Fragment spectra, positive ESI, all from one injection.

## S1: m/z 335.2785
57.0707(391)[C4H9+] 71.0863(385)[C5H11+] 85.1016(363)[C6H13+] 89.0602(1000) 107.0702(104)[C4H11O3+] 133.0858(278) 195.1226(307)[C8H19O5+] 237.0494(66) 287.7217(74) 335.2797(321)[C18H39O5+ precursor]
-> Tentatively 2-[2-[2-(2-decoxyethoxy)ethoxy]ethoxy]ethanol, CCCCCCCCCCOCCOCCOCCOCCO or a related isomer (C18H38O5, [M+H]+). Class: Organooxygen compounds. It comes off at 33.0 min.
Structure candidates for C18H38O5 [M+H]+, most likely first: 2-[2-[2-(2-decoxyethoxy)ethoxy]ethoxy]ethanol, CCCCCCCCCCOCCOCCOCCOCCO 69%; not listed 31%

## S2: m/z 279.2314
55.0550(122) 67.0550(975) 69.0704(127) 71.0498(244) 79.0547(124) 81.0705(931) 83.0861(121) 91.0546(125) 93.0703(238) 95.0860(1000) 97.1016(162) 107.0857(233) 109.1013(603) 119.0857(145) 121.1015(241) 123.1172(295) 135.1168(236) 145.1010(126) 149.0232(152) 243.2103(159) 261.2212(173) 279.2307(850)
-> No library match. Formula: undetermined. Mass differences fit H2O to 261.2212, 2 H2O to 243.2103. Low-mass fragments fit 135.1168 C10H15+, 123.1172 C9H15+, 121.1015 C9H13+, 119.0857 C9H11+, 109.1013 C8H13+, 107.0857 C8H11+, 97.1016 C7H13+, 95.0860 C7H11+, 93.0703 C7H9+, 91.0546 C7H7+, 83.0861 C6H11+, 81.0705 C6H9+, 79.0547 C6H7+, 69.0704 C5H9+. It comes off at 34.4 min.

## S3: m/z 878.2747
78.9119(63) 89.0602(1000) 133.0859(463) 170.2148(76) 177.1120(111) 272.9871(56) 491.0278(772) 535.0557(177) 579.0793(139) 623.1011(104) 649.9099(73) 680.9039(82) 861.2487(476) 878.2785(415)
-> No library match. Formula: undetermined. Low-mass fragments fit 133.0859 C6H13O3+, 89.0602 C4H9O2+. Often a marker: 133.0859 (polyethylene glycol unit), 89.0602 (polyethylene glycol unit); isomers are possible. It comes off at 34.5 min.

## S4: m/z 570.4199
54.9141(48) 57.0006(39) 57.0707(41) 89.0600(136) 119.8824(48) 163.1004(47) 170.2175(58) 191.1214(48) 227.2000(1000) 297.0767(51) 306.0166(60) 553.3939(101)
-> Composition C28H60NO10+; not identified further. It comes off at 35.5 min.

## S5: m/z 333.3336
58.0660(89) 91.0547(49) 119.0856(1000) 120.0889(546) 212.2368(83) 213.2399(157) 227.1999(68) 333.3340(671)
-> Tentatively dodecyl-[(4-ethylphenyl)methyl]-dimethylazanium, CCCCCCCCCCCC[N+](C)(C)Cc1ccc(CC)cc1 or a related isomer (C23H42N, [M]+). Class: Benzene and substituted derivatives. The selected precursor is its M+1 isotope peak. It comes off at 35.8 min.

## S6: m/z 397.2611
53.8979(59) 57.0706(192)[C4H9+] 66.0556(61) 71.0862(281)[C5H11+] 75.9759(70) 85.1014(121)[C6H13+] 89.0602(524)[C4H9O2+] 107.0706(1000)[C4H11O3+] 121.0649(147)[C8H9O+] 153.1985(75) 170.2174(76) 314.9158(98) 351.1941(77)
-> Tentatively 2-(2-pentadecoxyethoxy)ethyl hydrogen sulfate, CCCCCCCCCCCCCCCOCCOCCOS(=O)(=O)O or a related isomer (C19H40O6S, [M+H]+). Class: Organic sulfuric acids and derivatives. It comes off at 37.4 min.
Structure candidates for C19H40O6S [M+H]+, most likely first: 2-(2-pentadecoxyethoxy)ethyl hydrogen sulfate, CCCCCCCCCCCCCCCOCCOCCOS(=O)(=O)O 67%; not listed 33%

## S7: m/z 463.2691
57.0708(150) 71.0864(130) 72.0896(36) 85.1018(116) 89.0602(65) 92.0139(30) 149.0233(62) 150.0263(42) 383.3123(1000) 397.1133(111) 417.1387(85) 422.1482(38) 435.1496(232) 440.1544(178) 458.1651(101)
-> Composition C21H44NaO7S+; not identified further. Another ion of the same compound would help confirm this. It comes off at 37.7 min.

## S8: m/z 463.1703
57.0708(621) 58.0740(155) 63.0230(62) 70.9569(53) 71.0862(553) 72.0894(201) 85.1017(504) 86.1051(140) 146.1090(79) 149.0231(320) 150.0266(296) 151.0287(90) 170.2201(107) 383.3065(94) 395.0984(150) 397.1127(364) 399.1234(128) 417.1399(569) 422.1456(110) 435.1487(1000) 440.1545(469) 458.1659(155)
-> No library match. Formula: undetermined. Low-mass fragments fit 85.1017 C6H13+, 63.0230 C5H3+. It comes off at 38.9 min.

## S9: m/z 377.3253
57.0708(534)[C4H9+] 60.0657(46) 69.0709(54)[C5H9+] 71.0499(134)[C4H7O+] 71.0862(515)[C5H11+] 73.0653(60)[C4H9O+] 85.1017(449)[C6H13+] 89.0602(1000) 92.0109(83) 107.0706(78)[C4H11O3+] 133.0855(274) 149.0234(189) 195.1229(237)[C8H19O5+] 377.3245(264)[C21H45O5+ precursor]
-> Tentatively 2-[2-[2-(2-tridecoxyethoxy)ethoxy]ethoxy]ethanol, CCCCCCCCCCCCCOCCOCCOCCOCCO or a related isomer (C21H44O5, [M+H]+). Class: Organooxygen compounds. It comes off at 39.6 min.
Structure candidates for C21H44O5 [M+H]+, most likely first: 2-[2-[2-(2-tridecoxyethoxy)ethoxy]ethoxy]ethanol, CCCCCCCCCCCCCOCCOCCOCCOCCO 57%; not listed 43%

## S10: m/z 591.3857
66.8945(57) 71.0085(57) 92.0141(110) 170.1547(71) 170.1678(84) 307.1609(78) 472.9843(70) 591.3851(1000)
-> Best ion formula, uncertain: C29H60KO9+. Another ion of the same compound would help confirm this. It comes off at 40.4 min.

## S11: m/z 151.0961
68.9357(84) 89.0602(1000)[C4H9O2+] 95.0856(91) 107.0705(67)[C4H11O3+] 113.0676(56) 120.8901(68) 131.8572(59)
-> Likely formula C6H14O4 ([M+H]+, ion C6H15O4+). This scan alone may not settle the call. It comes off at 41.1 min.
Structure candidates for C6H14O4 [M+H]+, most likely first: Triethylene glycol, OCCOCCOCCO 35%; not listed 65%

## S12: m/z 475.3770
53.0303(50) 57.0707(942)[C4H9+] 71.0862(777)[C5H11+] 85.1016(752)[C6H13+] 98.9949(62) 99.1170(131)[C7H15+] 127.9978(51) 149.0229(1000)[C8H5O3+] 167.0341(132)[C8H7O4+] 212.0286(56) 300.8965(60) 321.2040(61) 441.0570(66) 449.3141(62)
-> Likely formula C30H50O4 ([M+H]+, ion C30H51O4+). Class: Benzene and substituted derivatives. It comes off at 42.0 min.
Structure candidates for C30H50O4 [M+H]+, most likely first: bis(9-methyldecyl) benzene-1,2-dicarboxylate, CC(C)CCCCCCCCOC(=O)c1ccccc1C(=O)OCCCCCCCCC(C)C 15%; Diundecyl phthalate, CCCCCCCCCCCOC(=O)c1ccccc1C(=O)OCCCCCCCCCCC 7%; bis(3,7,7-trimethyloctyl) benzene-1,2-dicarboxylate, CC(CCCC(C)(C)C)CCOC(=O)c1ccccc1C(=O)OCCC(C)CCCC(C)(C)C 5%; not listed 73%

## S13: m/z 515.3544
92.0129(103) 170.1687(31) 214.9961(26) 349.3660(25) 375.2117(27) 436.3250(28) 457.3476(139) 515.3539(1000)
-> Composition C26H52NaO8+; not identified further. Another ion of the same compound would help confirm this. It comes off at 42.3 min.

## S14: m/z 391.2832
53.0030(36) 57.0707(792)[C4H9+] 59.0500(262)[C3H7O+] 71.0862(778)[C5H11+] 83.0862(39) 85.1017(441)[C6H13+] 89.0602(1000) 107.0705(111)[C4H11O3+] 117.0911(53)[C6H13O2+] 130.9798(50) 133.0860(291) 148.9899(289) 149.0231(887)[C8H5O3+] 151.0968(55)[C6H15O4+] 153.0698(36) 167.0003(181) 167.0337(86)[C8H7O4+] 170.1703(37) 177.1116(48) 195.1223(568) 251.0461(228) 341.0608(35)
-> Likely formula C24H38O4 ([M+H]+, ion C24H39O4+). It comes off at 42.8 min.

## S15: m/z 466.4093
57.0708(418)[C4H9+] 59.0498(66)[C3H7O+] 69.0706(70)[C5H9+] 71.0862(353)[C5H11+] 79.0933(55) 85.1017(307)[C6H13+] 89.0602(1000) 92.0099(83) 97.1019(69)[C7H13+] 133.0860(288) 170.1704(97) 239.1479(85) 449.3830(508) 466.4043(81)
-> Tentatively CCCCCCCCCCCCCCCOCCOCCOCCOCCOCCO or a related isomer (C25H52O6, [M+NH4]+). Class: Organooxygen compounds. It comes off at 44.2 min.
Structure candidates for C25H52O6 [M+NH4]+, most likely first: CCCCCCCCCCCCCCCOCCOCCOCCOCCOCCO 55%; not listed 45%

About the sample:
Instrument: Q Exactive
Run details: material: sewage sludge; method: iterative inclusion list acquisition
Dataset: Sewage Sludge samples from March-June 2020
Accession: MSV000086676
